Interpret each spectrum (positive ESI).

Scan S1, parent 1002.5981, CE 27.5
79.0548  84 [C6H7+]; 81.0704  93 [C6H9+]; 91.0546  100 [C7H7+]; 93.0703  91 [C7H9+]; 95.0859  56 [C7H11+]
105.0701  79 [C8H9+]; 107.0858  61 [C8H11+]; 117.0700  37 [C9H9+]; 119.0857  69 [C9H11+]; 131.0855  41 [C10H11+]
133.1011  65 [C10H13+]; 145.1010  37 [C11H13+]; 147.1166  38 [C11H15+]; 259.2051  38 [C18H27O+]; 333.2421  40 [C21H33O3+]
527.3737  38; 607.4337  36; 625.4446  40 [C39H61O6+]
-> Ion formula probably C51H88NO18+. Confidence 0.63.

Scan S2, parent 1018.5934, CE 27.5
79.0548  70 [C6H7+]; 81.0704  100 [C6H9+]; 91.0546  62 [C7H7+]; 93.0703  77 [C7H9+]; 95.0858  41 [C7H11+]
105.0701  57 [C8H9+]; 107.0857  50 [C8H11+]; 119.0855  36 [C9H11+]; 121.1013  26 [C9H13+]; 131.0854  31 [C10H11+]
133.1010  35 [C10H13+]; 145.1009  29 [C11H13+]; 269.1743  58 [C15H25O4+]; 275.2001  62 [C18H27O2+]; 349.2365  63 [C21H33O4+]
449.2894  27 [C26H41O6+]; 463.3055  46 [C27H43O6+]; 543.3672  79
-> Ion formula probably C51H88NO19+. Confidence 0.56.

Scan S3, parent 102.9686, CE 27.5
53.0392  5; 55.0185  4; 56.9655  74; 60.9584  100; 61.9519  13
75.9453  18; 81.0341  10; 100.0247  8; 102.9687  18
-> Likely inorganic or metal-containing ion. Confidence 0.80.

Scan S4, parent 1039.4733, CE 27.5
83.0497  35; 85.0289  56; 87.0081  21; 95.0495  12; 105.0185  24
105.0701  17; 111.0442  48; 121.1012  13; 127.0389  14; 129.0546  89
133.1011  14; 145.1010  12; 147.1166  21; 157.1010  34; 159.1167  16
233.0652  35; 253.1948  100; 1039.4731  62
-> Low-mass fragments fit 159.1167 C12H15+, 157.1010 C12H13+, 147.1166 C11H15+, 145.1010 C11H13+, 133.1011 C10H13+, 129.0546 C6H9O3+, 127.0389 C6H7O3+, 121.1012 C9H13+, 111.0442 C6H7O2+, 105.0701 C8H9+, 105.0185 C3H5O4+, 95.0495 C6H7O+, 87.0081 C3H3O3+, 85.0289 C4H5O2+, 83.0497 C5H7O+.

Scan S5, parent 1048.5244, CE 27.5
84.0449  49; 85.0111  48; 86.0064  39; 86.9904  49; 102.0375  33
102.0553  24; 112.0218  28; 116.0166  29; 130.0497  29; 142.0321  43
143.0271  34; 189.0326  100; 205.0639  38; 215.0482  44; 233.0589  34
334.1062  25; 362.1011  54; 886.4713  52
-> Neutral losses: C6H10O5 to 886.4713. Low-mass fragments fit 130.0497 C5H8NO3+, 102.0553 C4H8NO2+, 84.0449 C4H6NO+. Commonly read as 84.0449 (glutamate or glutamine fragment), though other structures fit.

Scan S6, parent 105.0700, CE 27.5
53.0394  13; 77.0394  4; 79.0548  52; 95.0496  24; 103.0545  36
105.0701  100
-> Low-mass fragments fit 103.0545 C8H7+, 79.0548 C6H7+.

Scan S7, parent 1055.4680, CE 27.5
81.0704  31 [C6H9+]; 83.0496  47 [C5H7O+]; 85.0289  64 [C4H5O2+]; 87.0081  28 [C3H3O3+]; 95.0495  24 [C6H7O+]
105.0184  28 [C3H5O4+]; 109.0286  41 [C6H5O2+]; 111.0442  65 [C6H7O2+]; 123.0441  46 [C7H7O2+]; 127.0389  23 [C6H7O3+]
129.0545  84 [C6H9O3+]; 165.0908  58 [C10H13O2+]; 179.1064  40 [C11H15O2+]; 213.1632  33 [C16H21+]; 233.0650  23 [C9H13O7+]
393.2780  79 [C27H37O2+]; 411.2887  100 [C27H39O3+]; 429.2993  35 [C27H41O4+]
-> Ion formula probably C51H75O23+. Confidence 0.57.

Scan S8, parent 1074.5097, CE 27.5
81.0340  21 [C5H5O+]; 83.0496  59 [C5H7O+]; 85.0288  82 [C4H5O2+]; 87.0081  37 [C3H3O3+]; 97.0287  15 [C5H5O2+]
105.0184  35 [C3H5O4+]; 105.0701  15 [C8H9+]; 109.0285  23 [C6H5O2+]; 111.0442  100 [C6H7O2+]; 127.0389  41 [C6H7O3+]
129.0545  61 [C6H9O3+]; 147.1166  16 [C11H15+]; 233.0652  19 [C9H13O7+]; 253.1947  59 [C19H25+]; 395.2939  38 [C27H39O2+]
413.3043  51 [C27H41O3+]; 661.3565  20 [C36H53O11+]; 1039.4728  27 [C51H75O22+ loss of H2O + NH3]
-> C51H80NO23+; most likely C51H76O23 as [M+NH4]+. No structure assigned. Confidence 0.78.

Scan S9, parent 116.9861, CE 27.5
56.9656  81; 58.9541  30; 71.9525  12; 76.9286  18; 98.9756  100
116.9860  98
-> Likely inorganic or metal-containing ion. Confidence 0.80.

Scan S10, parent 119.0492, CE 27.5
59.0612  8; 65.0393  16 [C5H5+ loss of C3H2O]; 91.0547  100 [C7H7+ loss of CO]; 103.0545  5; 117.0700  8
119.0493  20 [C8H7O+ precursor]
-> Ion formula C8H7O+; adduct and structure open. Confidence 1.00.
Ranked candidates: Phenylacetic acid, O=C(O)Cc1ccccc1 as [M+H-H2O]+ (30%); 4-ethenylidenecyclohexa-2,5-dien-1-one, C=C=C1C=CC(=O)C=C1 as [M+H]+ (4%); not listed (66%)

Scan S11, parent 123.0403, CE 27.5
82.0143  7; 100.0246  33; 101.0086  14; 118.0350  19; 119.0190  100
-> Reads as magnesium adduct ion (MgC4H7N2O+). Confidence 0.82.

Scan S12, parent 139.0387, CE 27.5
53.0394  3 [C4H5+ loss of C3H2O3]; 55.0186  8 [C3H3O+ loss of C4H4O2]; 55.0550  3 [C4H7+ loss of C3O3]; 65.0393  16 [C5H5+ loss of C2H2O3]; 67.0185  4 [C4H3O+ loss of C3H4O2]
67.0550  7 [C5H7+ loss of C2O3]; 68.9978  14 [C3HO2+ loss of C4H6O]; 69.0342  2 [C4H5O+ loss of C3H2O2]; 71.0135  2 [C3H3O2+ loss of C4H4O]; 83.0497  8 [C5H7O+ loss of C2O2]
93.0339  11 [C6H5O+ loss of CH2O2]; 95.0497  2 [C6H7O+ loss of CO2]; 97.0288  3 [C5H5O2+ loss of C2H2O]; 111.0442  32 [C6H7O2+ loss of CO]; 116.9860  2
139.0388  100 [C7H7O3+ precursor]
-> C7H7O3+; most likely C7H6O3 as [M+H]+. No structure assigned. Confidence 0.86.
Ranked candidates for C7H6O3 [M+H]+: 3,6-dihydroxycyclohepta-2,4,6-trien-1-one, O=c1cc(O)ccc(O)c1 (14%); 6-methyl-4-oxopyran-2-carbaldehyde, Cc1cc(=O)cc(C=O)o1 (10%); 2-ethenyl-3-hydroxypyran-4-one, C=Cc1occc(=O)c1O (6%); 3-ethenyl-4-hydroxypyran-2-one, C=Cc1c(O)ccoc1=O (4%); not listed (66%)

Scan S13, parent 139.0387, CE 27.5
53.0395  3 [C4H5+ loss of C3H2O3]; 55.0186  9 [C3H3O+ loss of C4H4O2]; 55.0549  4 [C4H7+ loss of C3O3]; 65.0393  19 [C5H5+ loss of C2H2O3]; 67.0185  7 [C4H3O+ loss of C3H4O2]
67.0549  6 [C5H7+ loss of C2O3]; 68.9978  15 [C3HO2+ loss of C4H6O]; 69.0341  3 [C4H5O+ loss of C3H2O2]; 71.0134  3 [C3H3O2+ loss of C4H4O]; 83.0496  8 [C5H7O+ loss of C2O2]
93.0339  12 [C6H5O+ loss of CH2O2]; 95.0494  2 [C6H7O+ loss of CO2]; 97.0288  3 [C5H5O2+ loss of C2H2O]; 111.0442  32 [C6H7O2+ loss of CO]; 139.0387  100 [C7H7O3+ precursor]
-> C7H7O3+; most likely C7H6O3 as [M+H]+. No structure assigned. Confidence 0.86.
Ranked candidates for C7H6O3 [M+H]+: 3,6-dihydroxycyclohepta-2,4,6-trien-1-one, O=c1cc(O)ccc(O)c1 (14%); 6-methyl-4-oxopyran-2-carbaldehyde, Cc1cc(=O)cc(C=O)o1 (10%); 2-ethenyl-3-hydroxypyran-4-one, C=Cc1occc(=O)c1O (6%); 3-ethenyl-4-hydroxypyran-2-one, C=Cc1c(O)ccoc1=O (4%); not listed (66%)

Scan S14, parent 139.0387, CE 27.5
55.0186  6 [C3H3O+ loss of C4H4O2]; 55.0550  4 [C4H7+ loss of C3O3]; 56.9656  4; 65.0393  12 [C5H5+ loss of C2H2O3]; 67.0186  3 [C4H3O+ loss of C3H4O2]
67.0548  3 [C5H7+ loss of C2O3]; 68.9978  10 [C3HO2+ loss of C4H6O]; 69.0341  4 [C4H5O+ loss of C3H2O2]; 83.0497  9 [C5H7O+ loss of C2O2]; 93.0338  6 [C6H5O+ loss of CH2O2]
97.0288  4 [C5H5O2+ loss of C2H2O]; 98.0716  3; 98.9756  6; 98.9846  3; 111.0442  36 [C6H7O2+ loss of CO]
116.9860  7; 134.9963  6; 139.0387  100 [C7H7O3+ precursor]
-> C7H7O3+; most likely C7H6O3 as [M+H]+. No structure assigned. Confidence 0.84.
Ranked candidates for C7H6O3 [M+H]+: 3,6-dihydroxycyclohepta-2,4,6-trien-1-one, O=c1cc(O)ccc(O)c1 (13%); 6-methyl-4-oxopyran-2-carbaldehyde, Cc1cc(=O)cc(C=O)o1 (10%); 2-ethenyl-3-hydroxypyran-4-one, C=Cc1occc(=O)c1O (6%); 3-ethenyl-4-hydroxypyran-2-one, C=Cc1c(O)ccoc1=O (4%); not listed (67%)

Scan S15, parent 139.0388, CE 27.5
55.0186  7 [C3H3O+ loss of C4H4O2]; 55.0550  5 [C4H7+ loss of C3O3]; 56.9655  5; 65.0393  13 [C5H5+ loss of C2H2O3]; 67.0549  3 [C5H7+ loss of C2O3]
68.9978  8 [C3HO2+ loss of C4H6O]; 69.0342  5 [C4H5O+ loss of C3H2O2]; 83.0497  9 [C5H7O+ loss of C2O2]; 93.0339  7 [C6H5O+ loss of CH2O2]; 97.0288  3 [C5H5O2+ loss of C2H2O]
98.0717  4; 98.9757  6; 98.9845  4; 111.0443  35 [C6H7O2+ loss of CO]; 116.9860  7
123.0554  3; 134.9963  8; 139.0388  100 [C7H7O3+ precursor]
-> C7H7O3+; most likely C7H6O3 as [M+H]+. No structure assigned. Confidence 0.83.
Ranked candidates for C7H6O3 [M+H]+: 3,6-dihydroxycyclohepta-2,4,6-trien-1-one, O=c1cc(O)ccc(O)c1 (13%); 6-methyl-4-oxopyran-2-carbaldehyde, Cc1cc(=O)cc(C=O)o1 (10%); 2-ethenyl-3-hydroxypyran-4-one, C=Cc1occc(=O)c1O (6%); 3-ethenyl-4-hydroxypyran-2-one, C=Cc1c(O)ccoc1=O (4%); not listed (67%)

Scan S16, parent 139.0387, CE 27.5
55.0187  6 [C3H3O+ loss of C4H4O2]; 55.0550  4 [C4H7+ loss of C3O3]; 56.9655  6; 65.0393  12 [C5H5+ loss of C2H2O3]; 67.0550  3 [C5H7+ loss of C2O3]
68.9977  9 [C3HO2+ loss of C4H6O]; 69.0342  5 [C4H5O+ loss of C3H2O2]; 83.0496  9 [C5H7O+ loss of C2O2]; 93.0339  7 [C6H5O+ loss of CH2O2]; 97.0288  3 [C5H5O2+ loss of C2H2O]
98.0716  5; 98.9757  7; 98.9844  4; 111.0442  37 [C6H7O2+ loss of CO]; 116.9860  8
123.0556  3; 134.9963  8; 139.0387  100 [C7H7O3+ precursor]
-> Ion formula probably C7H7O3+. The call may need more than this one scan. Confidence 0.66.
Ranked candidates for C7H6O3 [M+H]+: 3,6-dihydroxycyclohepta-2,4,6-trien-1-one, O=c1cc(O)ccc(O)c1 (18%); 2-hydroxy-5-methylcyclohexa-2,5-diene-1,4-dione, CC1=CC(=O)C(O)=CC1=O (6%); not listed (76%)

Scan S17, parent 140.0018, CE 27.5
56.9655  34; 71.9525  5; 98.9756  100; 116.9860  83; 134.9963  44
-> Likely inorganic or metal-containing ion. Confidence 0.80.

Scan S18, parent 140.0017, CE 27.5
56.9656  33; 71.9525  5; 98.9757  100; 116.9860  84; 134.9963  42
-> Likely inorganic or metal-containing ion. Confidence 0.80.

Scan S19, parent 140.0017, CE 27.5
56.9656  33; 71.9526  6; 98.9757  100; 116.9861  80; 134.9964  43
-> Likely inorganic or metal-containing ion. Confidence 0.80.

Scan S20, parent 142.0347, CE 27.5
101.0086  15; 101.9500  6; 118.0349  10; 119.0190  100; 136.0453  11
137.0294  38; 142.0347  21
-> Reads as magnesium adduct ion (MgC4H8NO3+). Confidence 0.95.

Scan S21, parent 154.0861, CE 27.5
55.0551  5 [C4H7+ loss of C4H5NO2]; 71.9409  4; 72.9378  13; 79.0548  2 [C6H7+ loss of C2H5NO2]; 81.0705  8 [C6H9+ loss of C2H3NO2]
90.9482  4; 97.0527  3; 98.0605  3 [C5H8NO+ loss of C3H4O]; 108.0812  3 [C7H10N+ loss of CH2O2]; 109.0650  5 [C7H9O+ loss of CH3NO]
110.0604  4 [C6H8NO+ loss of C2H4O]; 111.0682  4; 113.9639  7; 126.0913  4 [C7H12NO+ loss of CO]; 131.9742  7
139.0627  5 [C7H9NO2+•]; 149.9718  3; 154.0861  100 [C8H12NO2+ precursor]
-> Ion formula C8H12NO2+; adduct and structure open. Confidence 0.98.

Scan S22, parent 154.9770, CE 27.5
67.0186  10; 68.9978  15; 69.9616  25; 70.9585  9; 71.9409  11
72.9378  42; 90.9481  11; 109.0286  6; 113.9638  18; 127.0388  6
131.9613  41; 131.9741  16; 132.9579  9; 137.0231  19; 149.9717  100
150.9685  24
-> Likely inorganic or metal-containing ion. Confidence 0.80.

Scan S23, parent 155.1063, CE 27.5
55.0550  17 [C4H7+]; 57.0706  23 [C4H9+ loss of C5H6O2]; 67.0549  82 [C5H7+ loss of C4H8O2]; 69.0341  22 [C4H5O+ loss of C5H10O]; 70.9585  15
71.0498  21 [C4H7O+ loss of C5H8O]; 72.9377  76; 81.0704  56 [C6H9+ loss of C3H6O2]; 90.9481  19; 95.0859  23 [C7H11+ loss of C2H4O2]
97.0651  13 [C6H9O+ loss of C3H6O]; 99.0443  17 [C5H7O2+ loss of C4H8]; 109.1013  100 [C8H13+ loss of CH2O2]; 113.9638  30; 131.9741  26
132.9580  16; 137.0959  12 [C9H13O+ loss of H2O]; 150.9685  37
-> C9H15O2+; most likely C9H14O2 as [M+H]+. No structure assigned. Confidence 0.85.

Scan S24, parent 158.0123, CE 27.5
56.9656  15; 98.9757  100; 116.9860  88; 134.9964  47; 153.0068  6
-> Reads as calcium adduct ion (CaC4H8NO3+). Confidence 0.91.

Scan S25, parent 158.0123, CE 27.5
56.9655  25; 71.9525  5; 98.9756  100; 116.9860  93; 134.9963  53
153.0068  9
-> Reads as calcium adduct ion (CaC4H8NO3+). Confidence 0.91.

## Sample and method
Study organism: Dioscorea bulbifera
Instrument: Q Exactive
Project: Reference metabolome of Dioscorea bulbifera, several tissues, redundant spectra removed
